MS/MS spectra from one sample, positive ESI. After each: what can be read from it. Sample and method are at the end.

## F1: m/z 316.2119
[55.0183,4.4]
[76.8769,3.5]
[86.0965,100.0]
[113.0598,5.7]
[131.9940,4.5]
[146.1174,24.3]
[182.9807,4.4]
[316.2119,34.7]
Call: Ion C16H30NO5+, likely [M+H]+ of C16H29NO5; structure open. A better scan would help confirm this. Confidence 0.84. Retention 3.1 min.
Possible structures for C16H29NO5 [M+H]+ (probability): 0.08 CC(C)CC(NC(=O)CCCCCCCCC(=O)O)C(=O)O (in silico); 0.04 CCC(C)C(NC(=O)CCCCCCCCC(=O)O)C(=O)O (in silico); 0.88 none of these
Assigned peaks: 55.0183 = C3H3O+; 86.0965 = C5H12N+; 113.0598 = C6H9O2+; 146.1174 = C7H16NO2+; 316.2119 = precursor

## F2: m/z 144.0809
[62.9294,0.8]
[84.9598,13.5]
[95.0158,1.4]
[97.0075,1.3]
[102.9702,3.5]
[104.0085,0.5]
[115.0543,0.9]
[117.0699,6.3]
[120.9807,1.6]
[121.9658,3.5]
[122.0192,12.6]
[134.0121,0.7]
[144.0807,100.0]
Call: The ion is C10H10N+. Another ion of the same compound would help confirm this. Retention 3.2 min.

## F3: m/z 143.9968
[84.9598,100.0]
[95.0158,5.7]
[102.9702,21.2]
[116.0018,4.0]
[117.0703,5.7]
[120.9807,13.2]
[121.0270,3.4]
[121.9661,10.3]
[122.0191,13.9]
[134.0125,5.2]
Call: Reads as inorganic or metal-containing ion. Confidence 0.80. Retention 3.4 min.

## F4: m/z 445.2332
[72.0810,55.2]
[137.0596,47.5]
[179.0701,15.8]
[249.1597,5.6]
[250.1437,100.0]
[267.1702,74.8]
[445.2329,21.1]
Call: [M+H]+ of C24H32N2O6; best candidate, uncertain: JBIR-94, COc1cc(CCC(=O)NCCCCNC(=O)CCc2ccc(O)c(OC)c2)ccc1O. Confidence 0.70. Retention 3.4 min.
Possible structures for C24H32N2O6 [M+H]+ (probability): 0.70 JBIR-94, COc1cc(CCC(=O)NCCCCNC(=O)CCc2ccc(O)c(OC)c2)ccc1O; 0.30 none of these
Assigned peaks: 72.0810 = C4H10N+; 137.0596 = C8H9O2+; 179.0701 = C10H11O3+; 249.1597 = C14H21N2O2+; 250.1437 = C14H20NO3+; 267.1702 = C14H23N2O3+; 445.2329 = precursor

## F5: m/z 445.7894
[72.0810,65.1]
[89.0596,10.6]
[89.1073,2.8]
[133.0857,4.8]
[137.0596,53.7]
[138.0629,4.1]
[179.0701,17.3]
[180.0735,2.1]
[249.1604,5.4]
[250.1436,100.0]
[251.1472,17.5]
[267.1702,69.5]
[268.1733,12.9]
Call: Low-mass fragments fit 89.0596 C4H9O2+, 72.0810 C4H10N+. No formula scored well. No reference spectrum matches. Retention 3.4 min.

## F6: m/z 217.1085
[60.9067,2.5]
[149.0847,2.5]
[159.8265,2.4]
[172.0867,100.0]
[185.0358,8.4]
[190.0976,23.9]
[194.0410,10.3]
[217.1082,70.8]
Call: Ion C11H13N4O+, likely [M+H]+ of C11H12N4O; structure open. Confidence 0.79. Retention 3.4 min.
Assigned peaks: 172.0867 = C10H10N3+ (CH3NO lost); 190.0976 = C10H12N3O+ (HCN lost); 217.1082 = precursor

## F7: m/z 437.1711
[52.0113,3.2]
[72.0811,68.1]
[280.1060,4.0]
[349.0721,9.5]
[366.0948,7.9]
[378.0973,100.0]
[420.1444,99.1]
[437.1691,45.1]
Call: Tentative composition C24H25N2O6+. Confidence 0.82. Retention 3.5 min.
Assigned peaks: 72.0811 = C4H10N+; 378.0973 = C21H16NO6+ (C3H9N lost); 420.1444 = C24H22NO6+ (NH3 lost); 437.1691 = precursor

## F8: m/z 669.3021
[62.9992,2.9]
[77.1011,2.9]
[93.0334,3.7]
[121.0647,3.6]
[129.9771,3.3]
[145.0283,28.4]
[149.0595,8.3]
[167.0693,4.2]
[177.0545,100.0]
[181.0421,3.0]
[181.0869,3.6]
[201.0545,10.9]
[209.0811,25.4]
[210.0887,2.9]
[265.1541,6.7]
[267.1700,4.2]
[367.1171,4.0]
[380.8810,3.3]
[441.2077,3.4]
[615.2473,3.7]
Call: Tentative composition C35H45N2O11+. Confidence 0.78. Retention 3.6 min.
Assigned peaks: 145.0283 = C9H5O2+; 149.0595 = C9H9O2+; 167.0693 = C9H11O3+; 177.0545 = C10H9O3+; 201.0545 = C12H9O3+; 209.0811 = C11H13O4+; 265.1541 = C14H21N2O3+; 267.1700 = C14H23N2O3+

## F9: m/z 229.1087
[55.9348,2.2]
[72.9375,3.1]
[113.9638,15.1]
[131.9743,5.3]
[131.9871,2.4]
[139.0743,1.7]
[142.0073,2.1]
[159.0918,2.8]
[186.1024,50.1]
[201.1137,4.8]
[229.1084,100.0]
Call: Tentative composition C12H13N4O+. This spectrum alone may not be enough to confirm it. Confidence 0.66. Retention 3.6 min.
Assigned peaks: 159.0918 = C10H11N2+ (C2H2N2O lost); 186.1024 = C11H12N3+ (HNCO lost); 201.1137 = C11H13N4+ (CO lost); 229.1084 = precursor

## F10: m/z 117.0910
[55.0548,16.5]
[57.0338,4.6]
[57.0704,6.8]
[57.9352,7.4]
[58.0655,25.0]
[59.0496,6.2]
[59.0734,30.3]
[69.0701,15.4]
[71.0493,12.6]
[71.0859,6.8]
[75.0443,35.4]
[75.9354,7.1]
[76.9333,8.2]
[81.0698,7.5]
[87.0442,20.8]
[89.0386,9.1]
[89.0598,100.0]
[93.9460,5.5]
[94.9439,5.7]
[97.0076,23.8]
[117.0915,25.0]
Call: [M+H]+ of C6H12O2; best candidate, uncertain: hexanoate, CCCCCC(=O)O. Likely class: Fatty Acyls. Confidence 0.57. Retention 3.6 min.
Possible structures for C6H12O2 [M+H]+ (probability): 0.57 hexanoate, CCCCCC(=O)O; 0.10 4-Methylvaleric acid, CC(C)CCC(=O)O; 0.05 2-Methylvaleric Acid, CCCC(C)C(=O)O; 0.04 CCC(C)CC(=O)O; 0.24 none of these
Assigned peaks: 55.0548 = C4H7+ (C2H6O2 lost); 57.0338 = C3H5O+ (C3H8O lost); 57.0704 = C4H9+ (C2H4O2 lost); 59.0496 = C3H7O+ (C3H6O lost); 69.0701 = C5H9+ (CH4O2 lost); 71.0493 = C4H7O+ (C2H6O lost); 71.0859 = C5H11+ (CH2O2 lost); 75.0443 = C3H7O2+ (C3H6 lost); 81.0698 = C6H9+ (2 H2O lost); 87.0442 = C4H7O2+ (C2H6 lost); 89.0598 = C4H9O2+ (C2H4 lost); 117.0915 = precursor

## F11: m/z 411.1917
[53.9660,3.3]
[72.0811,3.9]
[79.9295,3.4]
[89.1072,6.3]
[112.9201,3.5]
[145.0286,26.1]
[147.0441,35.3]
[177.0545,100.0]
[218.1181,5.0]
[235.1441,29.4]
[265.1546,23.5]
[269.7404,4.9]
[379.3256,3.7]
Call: [M+H]+ of C23H26N2O5, probably COc1cc(C=CC(=O)NCCCCNC(=O)C=Cc2ccc(O)cc2)ccc1O. Likely class: Cinnamic acids and derivatives. Confidence 0.72. Retention 3.6 min.
Possible structures for C23H26N2O5 [M+H]+ (probability): 0.72 COc1cc(C=CC(=O)NCCCCNC(=O)C=Cc2ccc(O)cc2)ccc1O; 0.04 Coumaroyl feruloylputrescine, COc1cc(C=CC(=O)N(CCCCN)C(=O)C=Cc2ccc(O)cc2)ccc1O; 0.24 none of these
Assigned peaks: 89.1072 = C4H13N2+; 145.0286 = C9H5O2+; 147.0441 = C9H7O2+ coumaroyl acylium; 177.0545 = C10H9O3+ feruloyl acylium; 218.1181 = C13H16NO2+ (*CCCCNC(=O)C=Cc1ccc(O)cc1); 235.1441 = C13H19N2O2+ (*NCCCCNC(=O)C=Cc1ccc(O)cc1); 265.1546 = C14H21N2O3+

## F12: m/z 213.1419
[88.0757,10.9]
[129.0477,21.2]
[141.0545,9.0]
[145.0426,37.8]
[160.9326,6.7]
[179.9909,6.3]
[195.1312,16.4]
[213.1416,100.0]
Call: Losses from the precursor: H2O to 195.1312. No formula scored well. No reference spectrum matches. Retention 3.7 min.

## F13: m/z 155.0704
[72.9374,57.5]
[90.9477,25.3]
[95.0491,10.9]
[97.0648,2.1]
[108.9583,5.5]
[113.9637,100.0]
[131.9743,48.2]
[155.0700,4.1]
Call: The ion is C8H11O3+. Some main peaks are unassigned, so the spectrum may be mixed. Retention 3.7 min.

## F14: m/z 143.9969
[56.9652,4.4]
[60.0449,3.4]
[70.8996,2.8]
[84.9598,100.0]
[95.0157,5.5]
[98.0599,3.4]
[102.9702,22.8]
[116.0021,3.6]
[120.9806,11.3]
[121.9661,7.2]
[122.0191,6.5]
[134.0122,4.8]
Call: Reads as inorganic or metal-containing ion. Confidence 0.80. Retention 3.7 min.

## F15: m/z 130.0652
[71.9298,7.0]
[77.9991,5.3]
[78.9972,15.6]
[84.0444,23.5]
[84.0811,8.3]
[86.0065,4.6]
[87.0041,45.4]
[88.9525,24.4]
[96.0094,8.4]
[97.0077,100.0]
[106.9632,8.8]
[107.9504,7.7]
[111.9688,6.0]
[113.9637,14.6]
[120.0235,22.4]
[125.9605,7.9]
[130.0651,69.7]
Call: The ion is C9H8N+. A better scan would help confirm this. Some main peaks are unassigned, so the spectrum may be mixed. Retention 3.8 min.

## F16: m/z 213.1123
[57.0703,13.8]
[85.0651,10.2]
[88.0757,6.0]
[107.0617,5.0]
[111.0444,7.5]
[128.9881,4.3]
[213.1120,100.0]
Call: Tentative composition C11H17O4+. Confidence 0.82. Retention 3.8 min.
Possible structures for C11H16O4 [M+H]+ (probability): 0.07 (2,5-dimethyl-4-oxofuran-3-yl) 3-methylbutanoate, CC1=C(OC(=O)CC(C)C)C(=O)C(C)O1; 0.05 1-O-butyl 4-O-prop-2-enyl (Z)-but-2-enedioate, C=CCOC(=O)C=CC(=O)OCCCC; 0.03 CCCCC(=O)C(O)C1CC=CC(=O)O1 (in silico); 0.85 none of these
Assigned peaks: 57.0703 = C4H9+; 85.0651 = C5H9O+; 111.0444 = C6H7O2+; 213.1120 = precursor

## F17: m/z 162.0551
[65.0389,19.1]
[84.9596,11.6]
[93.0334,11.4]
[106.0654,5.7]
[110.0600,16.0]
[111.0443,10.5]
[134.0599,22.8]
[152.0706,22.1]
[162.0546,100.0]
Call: [M+H-H2O]+ of C9H9NO3; best candidate, uncertain: 3-acetamidobenzoic acid, CC(=O)Nc1cccc(C(=O)O)c1. Retention 3.8 min.

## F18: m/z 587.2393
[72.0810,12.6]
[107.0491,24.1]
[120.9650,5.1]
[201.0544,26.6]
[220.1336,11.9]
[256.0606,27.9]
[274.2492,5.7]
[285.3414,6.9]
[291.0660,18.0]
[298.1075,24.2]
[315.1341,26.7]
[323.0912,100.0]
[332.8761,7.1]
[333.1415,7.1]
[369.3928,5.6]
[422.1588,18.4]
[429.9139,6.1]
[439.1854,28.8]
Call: Low-mass fragments fit 107.0491 C7H7O+, 72.0810 C4H10N+. Ranked ion formulas (unconfirmed): C33H35N2O8+ (80% of fragment height). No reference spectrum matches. Retention 3.9 min.

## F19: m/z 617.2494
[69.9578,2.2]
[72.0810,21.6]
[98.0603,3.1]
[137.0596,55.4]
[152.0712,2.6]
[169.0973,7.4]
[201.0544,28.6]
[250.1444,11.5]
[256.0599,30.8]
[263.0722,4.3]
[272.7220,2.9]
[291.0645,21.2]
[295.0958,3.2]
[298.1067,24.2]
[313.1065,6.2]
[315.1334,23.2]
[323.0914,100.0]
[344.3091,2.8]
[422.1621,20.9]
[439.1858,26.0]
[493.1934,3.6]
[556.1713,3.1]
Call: Ion C34H37N2O9+, likely [M+H]+ of C34H36N2O9; structure open. Confidence 0.81. Retention 4.0 min.
Assigned peaks: 72.0810 = C4H10N+; 137.0596 = C8H9O2+; 169.0973 = C8H13N2O2+; 201.0544 = C12H9O3+; 250.1444 = C14H20NO3+; 256.0599 = C14H10NO4+; 291.0645 = C18H11O4+; 298.1067 = C17H16NO4+; 313.1065 = C18H17O5+; 315.1334 = C17H19N2O4+; 323.0914 = C19H15O5+; 422.1621 = C27H22N2O3+•; 439.1858 = C24H27N2O6+

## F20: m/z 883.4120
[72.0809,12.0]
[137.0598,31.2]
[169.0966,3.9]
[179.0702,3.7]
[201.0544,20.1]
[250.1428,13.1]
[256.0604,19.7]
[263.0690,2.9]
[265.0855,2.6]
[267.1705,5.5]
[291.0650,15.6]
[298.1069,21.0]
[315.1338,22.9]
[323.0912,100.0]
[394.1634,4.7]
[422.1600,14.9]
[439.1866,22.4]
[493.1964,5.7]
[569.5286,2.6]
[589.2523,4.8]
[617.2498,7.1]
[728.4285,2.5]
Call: Low-mass fragments fit 137.0598 C8H9O2+, 72.0809 C4H10N+. No formula scored well. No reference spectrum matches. Retention 4.0 min.

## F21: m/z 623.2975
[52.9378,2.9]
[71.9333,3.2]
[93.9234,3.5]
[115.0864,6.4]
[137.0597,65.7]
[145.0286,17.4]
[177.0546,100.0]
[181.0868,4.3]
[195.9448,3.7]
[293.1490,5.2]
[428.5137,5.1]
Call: Tentative composition C30H49NaO10P+. Another ion of the same compound would help confirm this. Confidence 0.53. Retention 4.1 min.
Assigned peaks: 137.0597 = C8H9O2+; 145.0286 = C9H5O2+; 177.0546 = C10H9O3+; 181.0868 = C10H13O3+; 293.1490 = C11H27NaO5P+

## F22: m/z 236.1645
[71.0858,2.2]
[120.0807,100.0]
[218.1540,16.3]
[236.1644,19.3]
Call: Ion C14H22NO2+, likely [M+H]+ of C14H21NO2; structure open. Confidence 0.86. Retention 4.2 min.
Assigned peaks: 120.0807 = C8H10N+; 218.1540 = C14H20NO+ (H2O lost); 236.1644 = precursor

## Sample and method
Source given for the study: environmental samples
MS platform: Q Exactive
Method: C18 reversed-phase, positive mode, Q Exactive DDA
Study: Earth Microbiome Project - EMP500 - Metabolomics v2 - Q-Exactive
